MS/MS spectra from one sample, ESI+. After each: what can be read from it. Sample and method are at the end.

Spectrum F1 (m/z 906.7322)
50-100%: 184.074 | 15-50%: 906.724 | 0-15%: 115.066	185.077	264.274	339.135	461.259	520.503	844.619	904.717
Likely formula C54H100NO7P ([M+H]+, ion C54H101NO7P+). Likely class: Glycerophospholipids. tR 11.3 min.
Peak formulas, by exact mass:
- 339.135: C17H24O5P+

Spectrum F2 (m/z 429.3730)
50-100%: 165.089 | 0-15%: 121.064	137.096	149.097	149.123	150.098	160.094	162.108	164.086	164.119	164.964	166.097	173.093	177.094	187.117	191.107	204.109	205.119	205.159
Composition C29H49O2+; not identified further. This scan alone may not settle the call. Some main peaks are unassigned, so the spectrum may be mixed. tR 11.8 min.

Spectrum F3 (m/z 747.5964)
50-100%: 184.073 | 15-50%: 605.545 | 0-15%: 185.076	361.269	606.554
Ion formula probably C41H84N2O7P+. Another ion of the same compound would help confirm this. tR 12.1 min.

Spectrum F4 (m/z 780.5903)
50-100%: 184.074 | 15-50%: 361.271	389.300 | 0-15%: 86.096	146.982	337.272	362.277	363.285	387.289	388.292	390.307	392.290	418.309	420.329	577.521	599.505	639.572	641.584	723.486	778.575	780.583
Composition C45H83NO7P+; not identified further. This scan alone may not settle the call. tR 11.3 min.

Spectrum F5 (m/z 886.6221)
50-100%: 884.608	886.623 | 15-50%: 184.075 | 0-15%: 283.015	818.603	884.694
Composition C46H89NNaO13+; not identified further. Another ion of the same compound would help confirm this. tR 12.1 min.

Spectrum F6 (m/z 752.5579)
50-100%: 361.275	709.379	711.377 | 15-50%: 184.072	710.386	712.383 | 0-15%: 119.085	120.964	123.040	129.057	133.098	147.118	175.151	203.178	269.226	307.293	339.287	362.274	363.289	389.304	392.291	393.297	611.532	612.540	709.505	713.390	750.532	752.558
Ion formula probably C43H79NO7P+. Some main peaks are unassigned, so the spectrum may be mixed. tR 11.6 min.

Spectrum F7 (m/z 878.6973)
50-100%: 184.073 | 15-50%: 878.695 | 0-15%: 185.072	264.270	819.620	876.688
Likely formula C52H96NO7P ([M+H]+, ion C52H97NO7P+). tR 12.0 min.

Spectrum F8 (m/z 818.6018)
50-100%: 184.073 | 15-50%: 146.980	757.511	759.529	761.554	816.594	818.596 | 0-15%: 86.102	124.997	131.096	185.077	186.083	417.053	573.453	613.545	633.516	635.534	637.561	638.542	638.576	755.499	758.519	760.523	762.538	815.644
Likely formula C48H84NO7P ([M+H]+, ion C48H85NO7P+). This scan alone may not settle the call. tR 12.1 min.
Peak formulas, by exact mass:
- 759.529: C45H76O7P+ loss of C3H9N

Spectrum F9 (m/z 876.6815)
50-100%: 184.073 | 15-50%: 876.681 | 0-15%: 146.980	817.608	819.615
Probably PC O-44:6, C52H94NO7P, as [M+H]+. tR 11.7 min.
Peak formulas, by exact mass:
- 876.681: C52H95NO7P+ precursor
- 817.608: C49H86O7P+ loss of C3H9N

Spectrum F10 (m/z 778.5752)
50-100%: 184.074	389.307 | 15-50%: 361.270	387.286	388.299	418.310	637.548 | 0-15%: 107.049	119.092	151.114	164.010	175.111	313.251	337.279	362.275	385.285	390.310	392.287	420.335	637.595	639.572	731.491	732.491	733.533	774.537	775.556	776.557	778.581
Composition C45H81NO7P+; not identified further. This scan alone may not settle the call. tR 11.9 min.

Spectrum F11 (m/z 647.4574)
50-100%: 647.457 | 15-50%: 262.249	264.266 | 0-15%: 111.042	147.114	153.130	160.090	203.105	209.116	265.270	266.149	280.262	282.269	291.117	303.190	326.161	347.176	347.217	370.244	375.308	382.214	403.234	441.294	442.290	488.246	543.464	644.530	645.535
Composition C42H64O3P+; not identified further. This scan alone may not settle the call. tR 11.7 min.

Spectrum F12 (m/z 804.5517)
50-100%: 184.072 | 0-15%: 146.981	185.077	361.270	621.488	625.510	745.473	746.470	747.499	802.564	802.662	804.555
Likely formula C46H78NO8P ([M+H]+, ion C46H79NO8P+). Likely class: Glycerophospholipids. tR 12.0 min.
Peak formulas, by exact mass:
- 804.555: C46H79NO8P+ precursor
- 621.488: C41H65O4+

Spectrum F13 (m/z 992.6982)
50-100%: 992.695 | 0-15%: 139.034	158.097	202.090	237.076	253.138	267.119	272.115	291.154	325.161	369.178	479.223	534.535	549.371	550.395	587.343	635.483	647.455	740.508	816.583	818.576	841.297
Ion formula probably C54H99NNaO13+. Another ion of the same compound would help confirm this. tR 12.1 min.

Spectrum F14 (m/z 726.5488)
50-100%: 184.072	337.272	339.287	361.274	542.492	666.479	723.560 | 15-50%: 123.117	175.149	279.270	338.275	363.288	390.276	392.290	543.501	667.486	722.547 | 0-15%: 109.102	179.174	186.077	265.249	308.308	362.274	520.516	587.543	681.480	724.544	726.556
No confident formula. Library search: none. tR 11.4 min.

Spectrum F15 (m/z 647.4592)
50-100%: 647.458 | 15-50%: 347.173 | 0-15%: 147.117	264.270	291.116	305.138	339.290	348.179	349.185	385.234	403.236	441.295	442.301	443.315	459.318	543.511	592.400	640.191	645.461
Composition C42H64O3P+; not identified further. This scan alone may not settle the call. tR 11.8 min.

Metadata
Organism or sample type: Homo sapiens
Acquired on: maXis
Sample metadata: material: sputum; method: Bruker maXis Impact II, C18 reversed-phase LC-MS/MS; extract: ethyl acetate and methanol; clinical group: cystic fibrosis
Dataset: Longitudinal CF Sputum Samples
